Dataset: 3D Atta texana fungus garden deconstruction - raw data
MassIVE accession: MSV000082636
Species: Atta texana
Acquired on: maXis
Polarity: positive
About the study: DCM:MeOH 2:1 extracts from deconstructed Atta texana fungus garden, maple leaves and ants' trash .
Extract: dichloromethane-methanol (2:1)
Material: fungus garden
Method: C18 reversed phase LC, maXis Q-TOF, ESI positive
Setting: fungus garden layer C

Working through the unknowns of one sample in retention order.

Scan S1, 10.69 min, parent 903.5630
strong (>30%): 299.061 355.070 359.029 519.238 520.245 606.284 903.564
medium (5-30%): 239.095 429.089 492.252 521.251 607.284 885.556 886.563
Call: Likely siloxane background ion. Estimated probability 0.95.

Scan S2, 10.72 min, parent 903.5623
strong (>30%): 519.240 520.246 606.283 [C38H40NO6+] 903.561 [C55H75N4O7+ (precursor)]
medium (5-30%): 460.224 461.230 492.251 521.250 548.277 575.266 [C35H35N4O4+] 593.275 [C35H37N4O5+] 607.286 635.286 [C37H39N4O6+] 886.557 [C55H74N4O6+•]
Call: Ion C55H75N4O7+, likely [M+H]+ of C55H74N4O7; structure open. A better scan would help confirm this. Estimated probability 0.74.

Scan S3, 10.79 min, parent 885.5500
strong (>30%): 885.550 [C55H73N4O6+ (precursor)]
medium (5-30%): 533.262 [C31H37N2O6+] 592.270 [C37H38NO6+] 593.276 [C35H37N4O5+] 608.262 [C35H36N4O6+•] 609.274 825.540 [C54H71N3O4+•]
weak (<5%): 534.245 [C29H34N4O6+•] 547.273 [C34H35N4O3+] 549.258 575.259 594.269 [C36H38N2O6+•] 826.526 [C54H70N2O5+•] 869.555
Call: Best ion formula, uncertain: C55H73N4O6+. Likely class: Tetrapyrroles and derivatives. A better scan would help confirm this. Estimated probability 0.81.
Structure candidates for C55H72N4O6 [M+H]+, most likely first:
CCC1c2cc3[nH]c4c(c3C)C(=O)C(C(=O)OC)=c4c3nc(cc4[nH]c(cc(n2)C1C)c(=C(C)O)c4C)C(C)C3CCC(=O)OCC=C(C)CCCC(C)CCC=C(C)CCC=C(C)C 0.10
CC=C1c2cc3[nH]c4c(c3C)C(=O)C(C(=O)OC)=c4c3nc(cc4[nH]c(cc(n2)C1C)c(=C(C)O)c4C)C(C)C3CCC(=O)OCC=C(C)CCCC(C)CCCC(C)CCC=C(C)C 0.10
CC=C1c2cc3[nH]c4c(c5nc(cc6[nH]c(cc(n2)C1C)c(C(C)=O)c6C)C(C)C5CCC(=O)OCC=C(C)CCCC(C)CCCC(C)CCC=C(C)C)C(C(=O)OC)=C(O)c4c3C 0.05
Pheophytin-b, C=Cc1c(C)c2cc3nc(c4c5[nH]c(cc6nc(cc1[nH]2)C(C=O)=C6CC)c(C)c5C(=O)C4C(=O)OC)C(CCC(=O)OCC=C(C)CCCC(C)CCCC(C)CCCC(C)C)C3C 0.03
not listed 0.72

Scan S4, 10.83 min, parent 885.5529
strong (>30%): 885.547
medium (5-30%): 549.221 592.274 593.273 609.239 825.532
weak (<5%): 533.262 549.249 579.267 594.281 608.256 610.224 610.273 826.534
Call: Best ion formula, uncertain: C55H73N4O6+.

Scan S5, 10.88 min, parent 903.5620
strong (>30%): 540.236 [C33H34NO6+] 575.265 [C35H35N4O4+] 607.259 [C37H37NO7+•] 627.243 628.250 661.299 [C39H41N4O6+] 662.299 903.550
medium (5-30%): 299.062 515.245 567.219 608.249 [C36H36N2O7+•] 625.258 901.554
Call: Best ion formula, uncertain: C55H75N4O7+. A better scan would help confirm this. Estimated probability 0.74.

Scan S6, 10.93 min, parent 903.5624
strong (>30%): 591.260 [C35H35N4O5+] 592.265 [C35H36N4O5+•] 901.557 903.561
medium (5-30%): 239.107 [C16H15O2+] 519.240 [C32H31N4O3+] 520.246 531.236 547.227 559.237 [C36H33NO5+•] 575.260 [C32H37N3O7+•] 587.220 606.288 842.526 [C54H70N2O6+•]
Call: Best ion formula, uncertain: C55H75N4O7+. Likely class: Tetrapyrroles and derivatives. Estimated probability 0.58.

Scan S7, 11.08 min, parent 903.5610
strong (>30%): 575.267 [C35H35N4O4+] 607.255 [C35H35N4O6+] 885.551 [C55H73N4O6+ (loss of H2O)] 886.556 903.560 [C55H75N4O7+ (precursor)]
medium (5-30%): 576.268 591.262 [C35H35N4O5+] 608.258 609.264 625.265 [C35H37N4O7+] 661.297 825.522 [C54H69N2O5+ (loss of CH6N2O2)] 826.536 887.561
Call: Ion C55H75N4O7+, likely [M+H]+ of C55H74N4O7; structure open. Likely class: Tetrapyrroles and derivatives. Estimated probability 0.81.
Structure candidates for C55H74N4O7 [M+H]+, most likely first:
C=Cc1c(C)c2cc3nc(c4c5nc(cc6[nH]c(cc1[nH]2)c(C)c6CC)C(C)=C5C(=O)OC4(O)C(=O)OC)C(CCC(=O)OCC=C(C)CCCC(C)CCCC(C)CCCC(C)C)C3C 0.18
C=Cc1c(C)c2cc3nc(c4c5[nH]c(cc6nc(cc1[nH]2)C(CO)=C6CC)c(C)c5C(=O)C4(O)C(=O)OC)C(CCC(=O)OCC=C(C)CCCC(C)CCCC(C)CCCC(C)C)C3C (in silico) 0.03
not listed 0.79

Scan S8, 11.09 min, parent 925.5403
strong (>30%): 925.540 [C55H74N4NaO7+ (precursor)]
medium (5-30%): 409.244 553.221 568.220 [C34H31N3NaO4+] 585.242 [C31H36N3NaO7+•] 588.237 645.236 647.254 657.257 [C38H38N2NaO7+] 682.265 683.296 [C42H44NaO7+] 907.523 908.508 923.529
Call: Ion C55H74N4NaO7+, likely [M+Na]+ of C55H74N4O7; structure open. Likely class: Tetrapyrroles and derivatives. Another ion of the same compound would help confirm this. Estimated probability 0.76.

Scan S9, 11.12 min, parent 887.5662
strong (>30%): 515.244 575.265 [C35H35N4O4+] 576.270
medium (5-30%): 473.237 [C24H33N4O6+] 516.247 [C30H34N3O5+] 543.237 [C34H31N4O3+] 547.268 [C34H35N4O3+] 548.268 592.263 593.278 [C35H37N4O5+] 611.247 870.569 885.556 887.562
Call: Best ion formula, uncertain: C55H75N4O6+. A better scan would help confirm this. Estimated probability 0.78.

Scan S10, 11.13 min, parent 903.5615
strong (>30%): 605.238 [C35H33N4O6+] 606.244 607.252 [C35H35N4O6+] 623.250 [C35H35N4O7+]
medium (5-30%): 545.220 [C33H29N4O4+] 546.221 547.235 [C33H31N4O4+] 573.213 [C36H31NO6+•] 591.260 [C35H35N4O5+] 608.254 624.253 885.553 [C55H73N4O6+ (loss of H2O)] 886.557 [C55H74N4O6+•] 903.564 [C55H75N4O7+ (precursor)]
Call: Best ion formula, uncertain: C55H75N4O7+. Estimated probability 0.51.
Structure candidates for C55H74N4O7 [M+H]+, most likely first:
C=Cc1c(C)c2cc3nc(c4c5[nH]c(cc6nc(cc1[nH]2)C(C=O)=C6CC)c(C)c5C(=O)C4(O)C(=O)OC)C(CCC(=O)OCCC(C)CCCC(C)CCCC(C)CCCC(C)C)C3C (in silico) 0.10
not listed 0.90

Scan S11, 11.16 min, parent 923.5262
strong (>30%): 645.231 646.235
medium (5-30%): 551.204 552.202 [C33H30NO7+] 569.213 [C33H30N4NaO4+] 570.212 595.196 [C34H28N4NaO5+] 601.239 [C34H34N4NaO5+] 627.227 628.217 647.223 647.249 923.529 [C55H72N4NaO7+ (precursor)]
weak (<5%): 602.259 [C35H37N3NaO5+]
Call: Ion C55H72N4NaO7+, likely [M+Na]+ of C55H72N4O7; structure open. A better scan would help confirm this. Estimated probability 0.72.

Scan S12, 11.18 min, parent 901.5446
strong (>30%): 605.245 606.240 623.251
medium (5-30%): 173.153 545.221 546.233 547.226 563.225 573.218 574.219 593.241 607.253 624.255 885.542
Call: Ion C55H73N4O7+, likely [M+H]+ of C55H72N4O7; structure open.

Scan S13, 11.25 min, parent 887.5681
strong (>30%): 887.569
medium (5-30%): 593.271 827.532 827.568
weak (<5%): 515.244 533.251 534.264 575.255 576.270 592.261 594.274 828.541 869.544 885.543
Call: Best ion formula, uncertain: C55H75N4O6+.

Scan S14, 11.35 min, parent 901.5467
strong (>30%): 623.249 [C35H35N4O7+] 624.250
medium (5-30%): 563.224 564.220 591.230 595.261 605.241 [C35H33N4O6+] 606.244 [C35H34N4O6+•] 607.246 622.244 625.266 [C35H37N4O7+] 874.561 901.535
weak (<5%): 545.213
Call: Tentatively C=CC1=C(C)C2=NC1=CC1=NC(=C(CC)C1=CO)C=c1[nH]c3c(c1C)C(=O)C(O)(C(=O)OC)C=3C1=NC(=C2)C(C)C1CCC(=O)OCC=C(C)CCCC(C)CCCC(C)CCCC(C)C or a related isomer (C55H72N4O7, [M+H]+). Estimated probability 0.56.
Structure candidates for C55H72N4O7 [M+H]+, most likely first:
C=CC1=C(C)C2=NC1=CC1=NC(=C(CC)C1=CO)C=c1[nH]c3c(c1C)C(=O)C(O)(C(=O)OC)C=3C1=NC(=C2)C(C)C1CCC(=O)OCC=C(C)CCCC(C)CCCC(C)CCCC(C)C 0.56
not listed 0.44

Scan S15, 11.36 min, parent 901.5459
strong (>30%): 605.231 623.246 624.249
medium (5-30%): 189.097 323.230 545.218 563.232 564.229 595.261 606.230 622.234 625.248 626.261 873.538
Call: Best ion formula, uncertain: C55H73N4O7+. A better scan would help confirm this.
